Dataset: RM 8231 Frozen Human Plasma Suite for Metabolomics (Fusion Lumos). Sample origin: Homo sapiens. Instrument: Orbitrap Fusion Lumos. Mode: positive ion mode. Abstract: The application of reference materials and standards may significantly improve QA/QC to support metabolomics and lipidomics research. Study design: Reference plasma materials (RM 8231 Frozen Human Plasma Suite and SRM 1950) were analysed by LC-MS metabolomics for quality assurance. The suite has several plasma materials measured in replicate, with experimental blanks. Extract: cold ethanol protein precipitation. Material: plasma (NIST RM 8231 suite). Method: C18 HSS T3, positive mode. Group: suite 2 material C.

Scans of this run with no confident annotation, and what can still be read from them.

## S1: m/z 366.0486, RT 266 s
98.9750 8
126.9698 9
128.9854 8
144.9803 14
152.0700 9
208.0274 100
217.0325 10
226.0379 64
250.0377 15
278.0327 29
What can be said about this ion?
Candidate ion formulas, none certain: C12H18NO8P2+, score 0.14. Small ions: 152.0700 C8H10NO2+.

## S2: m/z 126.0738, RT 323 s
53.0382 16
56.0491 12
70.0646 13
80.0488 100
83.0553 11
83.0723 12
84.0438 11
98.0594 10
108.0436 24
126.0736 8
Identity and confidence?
Tentative composition C6H9N2O+. What was isolated is the M+1 isotope of that ion. (p = 0.72)

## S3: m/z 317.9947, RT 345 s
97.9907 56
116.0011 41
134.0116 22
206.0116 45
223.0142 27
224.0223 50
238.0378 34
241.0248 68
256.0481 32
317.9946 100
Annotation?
Precursor loses SO3 to 238.0378.

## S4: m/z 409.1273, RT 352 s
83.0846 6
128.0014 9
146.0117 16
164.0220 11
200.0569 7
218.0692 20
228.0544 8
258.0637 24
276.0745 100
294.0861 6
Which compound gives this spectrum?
Small ions: 83.0846 C6H11+.

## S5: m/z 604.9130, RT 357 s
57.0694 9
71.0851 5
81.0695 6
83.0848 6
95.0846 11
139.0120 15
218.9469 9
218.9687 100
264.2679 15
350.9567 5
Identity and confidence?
Small ions: 95.0846 C7H11+, 83.0848 C6H11+, 81.0695 C6H9+, 71.0851 C5H11+, 57.0694 C4H9+.

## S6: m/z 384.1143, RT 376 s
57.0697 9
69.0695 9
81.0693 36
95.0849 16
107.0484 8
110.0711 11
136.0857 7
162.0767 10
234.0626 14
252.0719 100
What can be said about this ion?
Tentatively S-N6-succinyladenosine, O=C(O)CC(Nc1ncnc2c1ncn2C1OC(CO)C(O)C1O)C(=O)O (C14H17N5O8, [M+H]+). (p = 0.60).
Possible structures for C14H17N5O8 [M+H]+ (probability): S-N6-succinyladenosine, O=C(O)CC(Nc1ncnc2c1ncn2C1OC(CO)C(O)C1O)C(=O)O, p=60% | other, p=40%

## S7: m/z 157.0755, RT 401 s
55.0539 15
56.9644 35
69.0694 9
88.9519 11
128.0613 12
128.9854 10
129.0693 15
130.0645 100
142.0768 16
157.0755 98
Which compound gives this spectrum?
Ion C10H9N2+, likely [M+H]+ of C10H8N2; structure open.

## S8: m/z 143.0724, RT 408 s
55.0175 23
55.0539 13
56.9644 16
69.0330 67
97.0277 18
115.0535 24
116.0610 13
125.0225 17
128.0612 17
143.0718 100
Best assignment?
Precursor loses HCN to 116.0610. Small ions: 115.0535 C9H7+.

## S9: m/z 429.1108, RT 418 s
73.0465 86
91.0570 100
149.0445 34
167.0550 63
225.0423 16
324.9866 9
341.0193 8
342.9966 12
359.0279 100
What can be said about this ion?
Likely siloxane background ion. (p = 0.95)

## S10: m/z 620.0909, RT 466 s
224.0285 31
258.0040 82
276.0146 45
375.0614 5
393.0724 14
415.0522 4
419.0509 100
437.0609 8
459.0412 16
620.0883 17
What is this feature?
Candidate ion formulas, none certain: C29H24ClNNaO11+, score 0.23.

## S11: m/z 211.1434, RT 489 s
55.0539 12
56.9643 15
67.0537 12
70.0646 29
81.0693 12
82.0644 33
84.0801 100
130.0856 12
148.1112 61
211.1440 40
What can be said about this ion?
Ion C11H19N2O2+, likely [M+H]+ of C11H18N2O2; structure open. Likely class: Carboxylic acids and derivatives. (p = 0.82).
Possible structures for C11H18N2O2 [M+H]+ (probability): NC(CCCCN1C=CC=CC1)C(=O)O (in silico), p=9% | NC(CCCCNC1=CC=CC1)C(=O)O (in silico), p=8% | other, p=83%

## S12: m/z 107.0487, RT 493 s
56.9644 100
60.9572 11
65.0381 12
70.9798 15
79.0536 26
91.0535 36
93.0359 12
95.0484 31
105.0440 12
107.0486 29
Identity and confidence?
Composition C7H7O+; not identified further. Much of the strong signal is not assigned to this ion.

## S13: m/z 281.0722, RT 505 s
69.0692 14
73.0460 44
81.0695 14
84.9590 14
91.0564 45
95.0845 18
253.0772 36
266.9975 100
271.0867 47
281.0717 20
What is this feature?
Likely siloxane background ion. (p = 0.95)

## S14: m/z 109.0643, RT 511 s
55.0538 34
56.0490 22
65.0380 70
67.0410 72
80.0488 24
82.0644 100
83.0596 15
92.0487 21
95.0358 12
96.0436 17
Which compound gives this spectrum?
Ion C7H9O+, likely [M+H]+ of C7H8O; structure open. Much of the strong signal is not assigned to this ion.

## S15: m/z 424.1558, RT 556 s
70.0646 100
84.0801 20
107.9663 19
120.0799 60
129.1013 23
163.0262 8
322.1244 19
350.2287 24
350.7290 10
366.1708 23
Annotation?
Candidate ion formulas, none certain: C19H27ClN5O2S+, score 0.10. Small ions: 129.1013 C6H13N2O+, 120.0799 C8H10N+, 84.0801 C5H10N+, 70.0646 C4H8N+. Possible markers: 120.0799 (phenylalanine immonium), 84.0801 (lysine or pipecolate immonium), 70.0646 (proline immonium).

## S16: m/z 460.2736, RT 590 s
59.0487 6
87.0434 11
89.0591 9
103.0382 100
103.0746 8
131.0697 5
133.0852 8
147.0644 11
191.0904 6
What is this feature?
Ion C19H42NO11+, likely [M+NH4]+ of C19H38O11; structure open. (p = 0.90).
Possible structures for C19H38O11 [M+NH4]+ (probability): O=C(O)CCOCCOCCOCCOCCOCCOCCOCCOCCO, p=9% | COC(=O)COCCOCCOCCOCCOCCOCCOCCOCCO, p=4% | other, p=87%

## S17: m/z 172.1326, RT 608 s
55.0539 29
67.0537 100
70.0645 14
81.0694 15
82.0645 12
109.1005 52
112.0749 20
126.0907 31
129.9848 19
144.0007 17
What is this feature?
Ion C9H18NO2+, likely [M+H]+ of C9H17NO2; structure open. (p = 0.82).
Possible structures for C9H17NO2 [M+H]+ (probability): 1-Amino-4-ethylcyclohexanecarboxylic acid, CCC1CCC(N)(C(=O)O)CC1, p=6% | 2-aminonon-5-enoic acid, CCCC=CCCC(N)C(=O)O, p=5% | gabapentin, NCC1(CC(=O)O)CCCCC1, p=4% | other, p=85%

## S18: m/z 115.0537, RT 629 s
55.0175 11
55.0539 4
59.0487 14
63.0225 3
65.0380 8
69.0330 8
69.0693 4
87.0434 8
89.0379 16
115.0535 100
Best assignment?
Small ions: 89.0379 C7H5+, 63.0225 C5H3+.

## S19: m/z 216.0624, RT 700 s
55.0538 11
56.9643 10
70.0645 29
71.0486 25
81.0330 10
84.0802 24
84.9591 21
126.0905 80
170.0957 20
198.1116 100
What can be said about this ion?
Tentative composition C10H11NNaO3+. This ion alone may not settle the call. Much of the strong signal is not assigned to this ion.

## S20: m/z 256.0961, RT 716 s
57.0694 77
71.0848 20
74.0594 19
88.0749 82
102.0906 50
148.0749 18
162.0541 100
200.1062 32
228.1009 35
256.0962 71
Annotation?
Composition C15H14NO3+; not identified further.

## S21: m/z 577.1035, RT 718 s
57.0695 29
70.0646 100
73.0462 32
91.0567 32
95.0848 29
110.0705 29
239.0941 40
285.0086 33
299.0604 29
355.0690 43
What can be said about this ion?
Ion C24H26Cl2F3N4O3S+, likely [M+H]+ of C24H25Cl2F3N4O3S; structure open. (p = 0.76)

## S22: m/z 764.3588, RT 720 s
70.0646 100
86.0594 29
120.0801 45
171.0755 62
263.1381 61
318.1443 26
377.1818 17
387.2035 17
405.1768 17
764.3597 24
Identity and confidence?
Small ions: 171.0755 C7H11N2O3+, 120.0801 C8H10N+, 86.0594 C4H8NO+, 70.0646 C4H8N+. Possible markers: 120.0801 (phenylalanine immonium), 70.0646 (proline immonium).

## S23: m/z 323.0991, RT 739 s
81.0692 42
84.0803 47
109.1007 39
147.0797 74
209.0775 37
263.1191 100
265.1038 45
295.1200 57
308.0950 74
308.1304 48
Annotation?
Composition C16H16N2NaO4+; not identified further. This ion alone may not settle the call.

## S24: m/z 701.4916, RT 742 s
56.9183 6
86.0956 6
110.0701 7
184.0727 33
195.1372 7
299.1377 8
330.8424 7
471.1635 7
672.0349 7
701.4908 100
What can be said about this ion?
Small ions: 110.0701 C5H8N3+, 86.0956 C5H12N+. Possible markers: 110.0701 (histidine immonium).

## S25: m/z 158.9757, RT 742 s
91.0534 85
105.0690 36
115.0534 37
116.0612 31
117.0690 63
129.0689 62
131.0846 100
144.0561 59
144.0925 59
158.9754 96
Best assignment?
No confident match or formula.

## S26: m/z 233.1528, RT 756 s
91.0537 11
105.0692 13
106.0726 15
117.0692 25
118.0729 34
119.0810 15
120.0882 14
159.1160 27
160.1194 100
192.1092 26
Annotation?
Composition C15H21O2+; not identified further. Much of the strong signal is not assigned to this ion.

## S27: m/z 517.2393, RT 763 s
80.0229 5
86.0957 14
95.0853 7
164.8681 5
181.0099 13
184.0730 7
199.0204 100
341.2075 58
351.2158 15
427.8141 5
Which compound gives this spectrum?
Precursor loses C6H8O6 to 341.2075. Small ions: 95.0853 C7H11+, 86.0957 C5H12N+.

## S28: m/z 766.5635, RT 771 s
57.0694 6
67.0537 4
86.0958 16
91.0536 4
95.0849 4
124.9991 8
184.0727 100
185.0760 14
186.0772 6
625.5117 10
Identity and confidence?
Small ions: 86.0958 C5H12N+, 57.0694 C4H9+.

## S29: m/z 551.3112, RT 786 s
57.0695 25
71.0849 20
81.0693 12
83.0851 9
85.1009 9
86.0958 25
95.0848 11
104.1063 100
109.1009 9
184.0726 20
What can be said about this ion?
Small ions: 104.1063 C5H14NO+, 86.0958 C5H12N+, 81.0693 C6H9+, 71.0849 C5H11+, 57.0695 C4H9+. Possible markers: 104.1063 (choline).

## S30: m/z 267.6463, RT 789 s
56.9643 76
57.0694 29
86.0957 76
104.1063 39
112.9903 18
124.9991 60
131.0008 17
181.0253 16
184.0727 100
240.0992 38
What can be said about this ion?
Small ions: 57.0694 C4H9+.
